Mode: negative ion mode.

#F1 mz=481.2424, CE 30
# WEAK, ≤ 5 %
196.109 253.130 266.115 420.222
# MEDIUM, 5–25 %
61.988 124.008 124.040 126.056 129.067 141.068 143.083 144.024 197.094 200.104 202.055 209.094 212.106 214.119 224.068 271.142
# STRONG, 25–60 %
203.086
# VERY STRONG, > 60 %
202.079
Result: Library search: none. Tentative formulas, best first: C19H38N4O8P-, score 0.15. RT = 4.4 min

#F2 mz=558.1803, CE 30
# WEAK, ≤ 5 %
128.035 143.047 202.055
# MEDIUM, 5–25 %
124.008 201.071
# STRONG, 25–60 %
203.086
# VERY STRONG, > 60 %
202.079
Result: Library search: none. Tentative formulas, best first: C28H32NO9S-, score 0.51. Top candidate: [M-H]- of C28H33NO9S. Under C28H32NO9S-: peaks explained: 202.055 C8H12NO3S-, 124.008 C2H6NO3S-. RT = 4.3 min

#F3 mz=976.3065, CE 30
# WEAK, ≤ 5 %
202.055 339.079 487.981 976.314 [C35H61N7O17P3S- precursor]
# MEDIUM, 5–25 %
124.008 134.047 [C5H4N5-] 272.957 328.045 346.056 409.014 549.276 550.278 630.245 647.252 897.339
# STRONG, 25–60 %
158.926 203.086 426.022 629.242 896.340 [C35H60N7O14P2S-]
# VERY STRONG, > 60 %
202.079 408.011
Result: Ion formula probably C35H61N7O17P3S-. Class: Fatty Acyls. RT = 4.3 min

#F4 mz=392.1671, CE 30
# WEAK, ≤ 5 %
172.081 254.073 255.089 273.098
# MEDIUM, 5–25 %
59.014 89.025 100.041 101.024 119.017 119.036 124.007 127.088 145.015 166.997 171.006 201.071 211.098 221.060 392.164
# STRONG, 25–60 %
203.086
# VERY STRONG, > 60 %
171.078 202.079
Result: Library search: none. No confident formula. RT = 4.3 min

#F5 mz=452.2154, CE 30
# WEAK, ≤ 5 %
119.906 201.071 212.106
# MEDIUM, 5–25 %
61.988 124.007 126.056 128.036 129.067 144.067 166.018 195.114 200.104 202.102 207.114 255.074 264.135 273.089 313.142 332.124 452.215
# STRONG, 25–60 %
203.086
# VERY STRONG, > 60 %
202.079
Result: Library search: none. No confident formula. RT = 4.4 min

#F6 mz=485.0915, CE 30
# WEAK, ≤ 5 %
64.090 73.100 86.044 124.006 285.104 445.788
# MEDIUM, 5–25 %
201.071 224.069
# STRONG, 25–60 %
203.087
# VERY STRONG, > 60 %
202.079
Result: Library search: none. Tentative formulas, best first: C14H22N4O13P-, score 0.44; C25H17N4O5S-, score 0.09. RT = 4.4 min

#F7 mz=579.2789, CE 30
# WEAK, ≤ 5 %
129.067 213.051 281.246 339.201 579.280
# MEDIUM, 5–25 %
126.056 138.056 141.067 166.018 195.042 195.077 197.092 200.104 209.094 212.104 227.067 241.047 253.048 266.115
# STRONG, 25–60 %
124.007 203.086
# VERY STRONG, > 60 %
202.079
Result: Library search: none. No confident formula. RT = 4.4 min

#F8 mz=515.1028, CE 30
# MEDIUM, 5–25 %
98.025 [C4H4NO2-] 100.004 [C3H2NO3-] 105.997 [C2H4NO2S-] 113.035 [C4H5N2O2-] 124.007 [C2H6NO3S-] 137.072 [C7H9N2O-] 143.046 [C5H7N2O3-] 149.036 [C7H5N2O2-] 153.067 [C7H9N2O2-] 155.029 [C6H7N2OS-] 158.925 163.051 [C8H7N2O2-] 181.062 [C8H9N2O3-] 203.087 256.040 258.055 339.077
# STRONG, 25–60 %
134.047 [C5H4N5-] 180.078 [C8H10N3O2-] 202.079
# VERY STRONG, > 60 %
78.959 224.068 [C9H10N3O4-]
Result: Likely formula C18H24N6O8S2 ([M-H]-, ion C18H23N6O8S2-). This scan alone may not settle the call. RT = 4.2 min.
Possible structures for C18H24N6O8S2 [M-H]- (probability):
- N#CCCC(=O)NC(CSSCC(NC(=O)CCC#N)C(=O)NCC(=O)O)C(=O)NCC(=O)O (in silico): 10%
- something else: 90%

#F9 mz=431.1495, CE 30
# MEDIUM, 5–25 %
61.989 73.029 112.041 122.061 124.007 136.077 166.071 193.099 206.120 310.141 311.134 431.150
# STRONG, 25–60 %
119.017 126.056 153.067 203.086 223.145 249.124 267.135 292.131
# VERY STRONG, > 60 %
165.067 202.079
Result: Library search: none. Tentative formulas, best first: C18H27N2O8S-, score 0.32. RT = 4.4 min

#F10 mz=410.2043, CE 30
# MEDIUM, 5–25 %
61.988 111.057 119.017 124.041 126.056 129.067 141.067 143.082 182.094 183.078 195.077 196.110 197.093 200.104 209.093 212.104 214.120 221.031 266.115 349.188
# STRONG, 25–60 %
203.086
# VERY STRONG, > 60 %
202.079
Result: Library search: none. No confident formula. RT = 4.3 min

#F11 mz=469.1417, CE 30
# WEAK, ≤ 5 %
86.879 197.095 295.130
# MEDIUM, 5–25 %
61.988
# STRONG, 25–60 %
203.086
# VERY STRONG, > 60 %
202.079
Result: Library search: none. Tentative formulas, best first: C24H22FN2O7-, score 0.31. RT = 4.4 min

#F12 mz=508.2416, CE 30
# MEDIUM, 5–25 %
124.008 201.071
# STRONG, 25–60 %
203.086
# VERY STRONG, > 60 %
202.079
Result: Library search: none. No confident formula. RT = 4.3 min

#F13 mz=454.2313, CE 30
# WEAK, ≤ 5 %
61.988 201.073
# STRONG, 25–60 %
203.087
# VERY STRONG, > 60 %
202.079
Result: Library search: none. No confident formula. RT = 4.3 min

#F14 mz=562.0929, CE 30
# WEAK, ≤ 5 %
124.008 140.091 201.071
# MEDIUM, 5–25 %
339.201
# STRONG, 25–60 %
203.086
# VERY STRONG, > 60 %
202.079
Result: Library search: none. Tentative formulas, best first: C17H29N3O12PS2-, score 0.20. RT = 4.4 min

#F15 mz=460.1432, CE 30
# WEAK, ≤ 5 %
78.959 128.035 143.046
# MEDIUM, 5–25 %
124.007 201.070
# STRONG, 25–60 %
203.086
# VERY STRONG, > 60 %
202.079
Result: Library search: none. Tentative formulas, best first: C25H23N3O4P-, score 0.14. The spectrum may be mixed. RT = 4.3 min

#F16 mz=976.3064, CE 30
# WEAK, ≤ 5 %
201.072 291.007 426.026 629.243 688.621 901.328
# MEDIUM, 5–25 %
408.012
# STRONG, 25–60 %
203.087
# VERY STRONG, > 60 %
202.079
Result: Likely formula C35H62N7O17P3S ([M-H]-, ion C35H61N7O17P3S-). Class: Fatty Acyls. This scan alone may not settle the call. RT = 4.4 min.
Possible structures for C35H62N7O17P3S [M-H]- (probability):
- myristoylCoA, CCCCCCCCCCCCCC(=O)SCCNC(=O)CCNC(=O)C(O)C(C)(C)COP(=O)(O)OP(=O)(O)OCC1OC(n2cnc3c(N)ncnc32)C(O)C1OP(=O)(O)O: 11%
- 12-methyltridecanoyl-CoA, CC(C)CCCCCCCCCCC(=O)SCCNC(=O)CCNC(=O)C(O)C(C)(C)COP(=O)(O)OP(=O)(O)OCC1OC(n2cnc3c(N)ncnc32)C(O)C1OP(=O)(O)O: 3%
- something else: 86%

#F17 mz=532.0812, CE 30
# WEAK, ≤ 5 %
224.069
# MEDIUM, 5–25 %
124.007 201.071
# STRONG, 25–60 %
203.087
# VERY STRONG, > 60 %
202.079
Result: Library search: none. Tentative formulas, best first: C26H18N3O8S-, score 0.09. RT = 4.2 min

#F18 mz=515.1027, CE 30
# WEAK, ≤ 5 %
134.047 [C5H4N5-] 256.042
# MEDIUM, 5–25 %
78.959 180.079 [C8H10N3O2-] 201.072 202.055 224.068 [C9H10N3O4-]
# STRONG, 25–60 %
203.086
# VERY STRONG, > 60 %
202.079
Result: Likely formula C18H24N6O8S2 ([M-H]-, ion C18H23N6O8S2-). This scan alone may not settle the call. RT = 4.3 min.
Possible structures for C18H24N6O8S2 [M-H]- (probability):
- N#CCCC(=O)NC(CSSCC(NC(=O)CCC#N)C(=O)NCC(=O)O)C(=O)NCC(=O)O (in silico): 10%
- something else: 90%

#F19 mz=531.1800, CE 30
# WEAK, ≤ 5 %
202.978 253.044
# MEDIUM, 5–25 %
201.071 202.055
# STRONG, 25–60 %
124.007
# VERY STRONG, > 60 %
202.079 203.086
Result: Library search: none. Tentative formulas, best first: C26H31N2O8S-, score 0.70. Top candidate: [M-H]- of C26H32N2O8S. Under C26H31N2O8S-: fragments: 202.055 C8H12NO3S-, 124.007 C2H6NO3S-. RT = 4.3 min

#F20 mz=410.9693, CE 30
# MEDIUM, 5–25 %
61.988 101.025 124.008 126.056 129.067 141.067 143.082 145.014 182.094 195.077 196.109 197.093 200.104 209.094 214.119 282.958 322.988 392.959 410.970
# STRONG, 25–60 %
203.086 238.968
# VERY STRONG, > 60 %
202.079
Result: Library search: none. No confident formula. The spectrum may be mixed. RT = 4.3 min

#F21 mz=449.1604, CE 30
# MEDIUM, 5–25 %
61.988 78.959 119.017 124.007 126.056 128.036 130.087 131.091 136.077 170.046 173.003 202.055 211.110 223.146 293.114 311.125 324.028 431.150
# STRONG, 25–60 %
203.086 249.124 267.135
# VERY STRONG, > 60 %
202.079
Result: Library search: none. Tentative formulas, best first: C18H29N2O9S-, score 0.34. Losses from the precursor: H2O to 431.150. RT = 4.3 min

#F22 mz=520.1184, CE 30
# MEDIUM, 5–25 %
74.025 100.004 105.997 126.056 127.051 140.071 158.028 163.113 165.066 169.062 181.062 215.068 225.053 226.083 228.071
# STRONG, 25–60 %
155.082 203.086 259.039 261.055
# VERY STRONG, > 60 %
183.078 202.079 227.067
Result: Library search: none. Tentative formulas, best first: C26H22N3O7S-, score 0.34. RT = 4.3 min

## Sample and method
Instrument: Thermo Orbitrap Exploris 120
Preparation in this study: Cells scraped in cold 80% methanol, sonicated, dried under nitrogen, reconstituted; HILIC (BEH Amide) negative-mode Orbitrap Exploris 120, m/z 70-1050, MS2 HCD; pooled QC injected every 10 runs.
Run details: run type: pooled QC; material: Tumor cells; chromatography: HILIC; ACQUITY UPLC BEH Amide (150 x 2.1 mm, 1.7 μm)
Dataset: Comparative Untargeted Metabolomics of TIGAR-Knockout and Control HT29 CL.16E Cells
